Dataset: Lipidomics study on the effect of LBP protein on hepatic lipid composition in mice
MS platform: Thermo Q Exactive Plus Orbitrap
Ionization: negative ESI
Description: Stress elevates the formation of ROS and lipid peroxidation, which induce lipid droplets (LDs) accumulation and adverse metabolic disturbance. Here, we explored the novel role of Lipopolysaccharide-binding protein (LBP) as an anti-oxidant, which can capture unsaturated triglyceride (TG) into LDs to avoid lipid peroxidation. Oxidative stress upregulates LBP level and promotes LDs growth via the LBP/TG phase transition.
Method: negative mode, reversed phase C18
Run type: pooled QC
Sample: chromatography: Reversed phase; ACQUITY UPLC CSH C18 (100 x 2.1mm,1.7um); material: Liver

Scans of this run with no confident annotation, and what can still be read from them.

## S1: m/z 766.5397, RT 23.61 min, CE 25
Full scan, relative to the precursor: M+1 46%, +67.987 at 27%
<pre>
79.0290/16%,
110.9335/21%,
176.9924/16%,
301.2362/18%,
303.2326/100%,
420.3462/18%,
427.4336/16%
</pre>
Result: Likely formula C43H78NO8P ([M-H]-, ion C43H77NO8P-).

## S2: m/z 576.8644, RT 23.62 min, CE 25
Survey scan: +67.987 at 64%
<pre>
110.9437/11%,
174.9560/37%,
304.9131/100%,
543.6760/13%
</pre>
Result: Reads as inorganic or metal-containing ion. A better scan would help confirm this.

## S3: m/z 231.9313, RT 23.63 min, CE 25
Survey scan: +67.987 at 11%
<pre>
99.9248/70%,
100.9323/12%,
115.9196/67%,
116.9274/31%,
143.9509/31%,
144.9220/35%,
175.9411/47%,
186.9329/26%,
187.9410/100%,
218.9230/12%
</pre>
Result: Reads as inorganic or metal-containing ion.

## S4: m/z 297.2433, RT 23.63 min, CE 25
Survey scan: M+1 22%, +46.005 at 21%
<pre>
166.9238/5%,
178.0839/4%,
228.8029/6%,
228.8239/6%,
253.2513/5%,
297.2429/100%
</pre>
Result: The ion is C18H33O3-. A better scan would help confirm this.

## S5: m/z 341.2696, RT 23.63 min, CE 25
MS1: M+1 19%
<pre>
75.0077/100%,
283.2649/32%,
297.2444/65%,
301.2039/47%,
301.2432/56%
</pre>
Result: The ion is C20H37O4-. A better scan would help confirm this.

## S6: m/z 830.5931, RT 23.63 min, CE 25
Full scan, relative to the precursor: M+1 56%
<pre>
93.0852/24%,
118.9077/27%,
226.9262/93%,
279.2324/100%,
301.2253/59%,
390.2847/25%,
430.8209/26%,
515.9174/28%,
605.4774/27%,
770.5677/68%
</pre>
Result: Likely formula C43H82NO8P ([M+CH3COO]-, ion C45H85NO10P-).
Peaks:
- 279.2324 = C18H31O2-
- 390.2847 = C20H40NO6-
- 605.4774 = C37H65O6-
- 770.5677 = C43H81NO8P- (loss of C2H4O2)

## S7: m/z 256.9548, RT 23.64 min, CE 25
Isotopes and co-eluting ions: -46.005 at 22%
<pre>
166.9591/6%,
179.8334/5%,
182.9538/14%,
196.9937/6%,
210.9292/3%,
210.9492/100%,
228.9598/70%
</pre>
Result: Reads as inorganic or metal-containing ion.

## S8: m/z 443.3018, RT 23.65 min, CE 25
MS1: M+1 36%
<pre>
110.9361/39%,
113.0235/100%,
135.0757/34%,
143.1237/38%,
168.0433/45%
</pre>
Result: Best ion formula, uncertain: C24H43O7-.
Peaks:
- 113.0235 = C5H5O3-
- 168.0433 = C8H8O4-•

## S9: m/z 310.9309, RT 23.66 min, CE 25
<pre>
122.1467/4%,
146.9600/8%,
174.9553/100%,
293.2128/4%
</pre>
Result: Reads as inorganic or metal-containing ion. The spectrum may be mixed.

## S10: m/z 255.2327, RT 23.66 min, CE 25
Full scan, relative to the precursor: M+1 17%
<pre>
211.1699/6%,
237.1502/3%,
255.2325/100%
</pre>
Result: Reads as inorganic or metal-containing ion. A better scan would help confirm this.

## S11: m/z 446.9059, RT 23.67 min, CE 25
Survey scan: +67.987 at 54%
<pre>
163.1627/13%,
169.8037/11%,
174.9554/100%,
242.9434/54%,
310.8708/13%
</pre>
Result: Reads as inorganic or metal-containing ion.

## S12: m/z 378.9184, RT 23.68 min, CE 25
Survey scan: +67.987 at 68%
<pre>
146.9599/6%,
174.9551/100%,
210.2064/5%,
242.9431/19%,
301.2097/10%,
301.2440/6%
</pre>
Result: Reads as inorganic or metal-containing ion.

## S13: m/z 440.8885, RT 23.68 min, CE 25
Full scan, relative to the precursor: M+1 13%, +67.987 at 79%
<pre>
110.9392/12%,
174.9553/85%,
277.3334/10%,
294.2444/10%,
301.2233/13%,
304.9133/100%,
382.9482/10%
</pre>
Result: Reads as inorganic or metal-containing ion. A better scan would help confirm this.

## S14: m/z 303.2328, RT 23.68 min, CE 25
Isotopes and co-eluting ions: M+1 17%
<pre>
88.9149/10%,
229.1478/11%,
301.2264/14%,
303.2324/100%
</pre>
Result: The ion is C20H31O2-. May be an in-source fragment.

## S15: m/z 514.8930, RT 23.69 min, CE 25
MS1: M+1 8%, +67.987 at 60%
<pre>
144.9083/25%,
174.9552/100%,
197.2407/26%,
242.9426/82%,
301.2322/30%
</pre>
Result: Reads as inorganic or metal-containing ion.

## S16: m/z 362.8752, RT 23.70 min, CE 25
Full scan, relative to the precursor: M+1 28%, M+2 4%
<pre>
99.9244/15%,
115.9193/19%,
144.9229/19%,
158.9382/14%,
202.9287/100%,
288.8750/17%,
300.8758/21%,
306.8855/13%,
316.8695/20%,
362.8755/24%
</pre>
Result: Reads as inorganic or metal-containing ion.

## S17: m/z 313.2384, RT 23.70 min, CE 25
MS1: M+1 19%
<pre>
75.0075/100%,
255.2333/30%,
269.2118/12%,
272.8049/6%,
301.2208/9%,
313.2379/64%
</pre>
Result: Likely formula C18H34O4 ([M-H]-, ion C18H33O4-).

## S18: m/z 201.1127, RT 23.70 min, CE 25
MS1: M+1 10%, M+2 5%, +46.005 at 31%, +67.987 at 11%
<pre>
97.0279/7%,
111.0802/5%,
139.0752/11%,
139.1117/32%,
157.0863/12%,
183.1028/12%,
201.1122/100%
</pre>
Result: Best ion formula, uncertain: C10H17O4-.

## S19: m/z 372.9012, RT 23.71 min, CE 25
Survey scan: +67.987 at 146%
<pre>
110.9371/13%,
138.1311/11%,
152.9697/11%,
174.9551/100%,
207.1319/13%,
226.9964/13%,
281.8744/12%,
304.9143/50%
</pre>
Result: Reads as inorganic or metal-containing ion. A better scan would help confirm this.

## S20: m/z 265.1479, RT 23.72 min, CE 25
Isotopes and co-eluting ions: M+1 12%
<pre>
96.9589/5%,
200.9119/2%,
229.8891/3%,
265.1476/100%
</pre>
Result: Best ion formula, uncertain: C12H25O4S-.

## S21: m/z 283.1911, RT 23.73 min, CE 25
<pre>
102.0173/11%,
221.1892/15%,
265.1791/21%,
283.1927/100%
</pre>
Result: Best ion formula, uncertain: C16H27O4-. A better scan would help confirm this. The spectrum may be mixed.

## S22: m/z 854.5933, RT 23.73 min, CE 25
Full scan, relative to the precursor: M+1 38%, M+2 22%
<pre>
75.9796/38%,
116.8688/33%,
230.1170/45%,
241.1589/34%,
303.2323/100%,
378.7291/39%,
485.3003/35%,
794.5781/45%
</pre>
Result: Best ion formula, uncertain: C47H85NO10P-.
Peaks:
- 230.1170 = C7H21NO5P-
- 241.1589 = C17H21O-
- 303.2323 = C20H31O2-

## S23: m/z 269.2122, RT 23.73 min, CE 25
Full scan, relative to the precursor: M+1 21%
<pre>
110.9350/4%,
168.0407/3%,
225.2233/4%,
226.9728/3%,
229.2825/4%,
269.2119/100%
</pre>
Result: Best ion formula, uncertain: C16H29O3-.

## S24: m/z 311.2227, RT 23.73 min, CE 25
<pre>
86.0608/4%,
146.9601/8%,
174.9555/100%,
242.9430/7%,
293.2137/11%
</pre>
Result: Best ion formula, uncertain: C18H31O4-. This spectrum alone may not be enough to confirm it. Much of the strong signal is not assigned to this ion. The spectrum may be mixed.

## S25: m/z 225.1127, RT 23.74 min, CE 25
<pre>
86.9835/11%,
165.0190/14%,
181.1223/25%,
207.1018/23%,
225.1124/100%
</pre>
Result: Best ion formula, uncertain: C12H17O4-. A better scan would help confirm this. The spectrum may be mixed.
Peaks:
- 181.1223 = C11H17O2- (loss of CO2)
- 207.1018 = C12H15O3- (loss of H2O)
- 225.1124 = C12H17O4- (precursor)

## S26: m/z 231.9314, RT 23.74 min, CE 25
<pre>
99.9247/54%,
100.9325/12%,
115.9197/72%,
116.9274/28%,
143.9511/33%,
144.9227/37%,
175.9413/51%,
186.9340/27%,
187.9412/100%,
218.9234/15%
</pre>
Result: Reads as inorganic or metal-containing ion.

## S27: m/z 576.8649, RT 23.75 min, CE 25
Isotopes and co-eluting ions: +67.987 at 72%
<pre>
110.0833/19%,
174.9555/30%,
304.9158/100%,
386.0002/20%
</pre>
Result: Reads as inorganic or metal-containing ion.

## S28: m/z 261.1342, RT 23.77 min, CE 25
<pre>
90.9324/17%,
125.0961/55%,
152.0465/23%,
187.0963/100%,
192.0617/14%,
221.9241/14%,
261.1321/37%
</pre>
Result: The ion is C12H21O6-. A better scan would help confirm this. The spectrum may be mixed.

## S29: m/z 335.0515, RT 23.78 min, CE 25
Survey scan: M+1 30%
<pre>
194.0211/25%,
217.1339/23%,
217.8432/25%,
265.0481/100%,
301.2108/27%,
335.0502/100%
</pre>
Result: Likely Bisphenol AF, Oc1ccc(C(c2ccc(O)cc2)(C(F)(F)F)C(F)(F)F)cc1 (C15H10F6O2, [M-H]-).

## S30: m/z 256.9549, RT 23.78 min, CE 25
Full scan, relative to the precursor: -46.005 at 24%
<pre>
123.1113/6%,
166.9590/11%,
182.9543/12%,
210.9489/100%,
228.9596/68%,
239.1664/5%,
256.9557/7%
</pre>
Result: Reads as inorganic or metal-containing ion.

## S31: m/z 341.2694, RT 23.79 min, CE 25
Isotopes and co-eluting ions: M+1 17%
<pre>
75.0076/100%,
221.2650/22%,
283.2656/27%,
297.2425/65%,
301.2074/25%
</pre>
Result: The ion is C20H37O4-. A better scan would help confirm this.

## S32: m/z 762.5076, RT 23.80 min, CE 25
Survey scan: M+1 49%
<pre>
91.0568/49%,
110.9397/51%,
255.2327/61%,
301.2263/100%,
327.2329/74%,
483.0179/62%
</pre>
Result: A weak lead: PE 38:6, C43H74NO8P, [M-H]-.
Peaks:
- 255.2327 = C16H31O2-
- 327.2329 = C22H31O2-

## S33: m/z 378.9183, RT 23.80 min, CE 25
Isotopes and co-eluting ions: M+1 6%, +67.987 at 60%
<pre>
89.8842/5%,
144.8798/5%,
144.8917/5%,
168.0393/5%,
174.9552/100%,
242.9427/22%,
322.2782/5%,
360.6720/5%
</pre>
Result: Reads as inorganic or metal-containing ion. A better scan would help confirm this.

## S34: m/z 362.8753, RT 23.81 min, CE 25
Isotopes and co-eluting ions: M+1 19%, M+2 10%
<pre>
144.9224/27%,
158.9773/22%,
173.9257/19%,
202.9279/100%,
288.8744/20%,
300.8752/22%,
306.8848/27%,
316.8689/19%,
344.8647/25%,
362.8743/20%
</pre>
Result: Reads as inorganic or metal-containing ion.
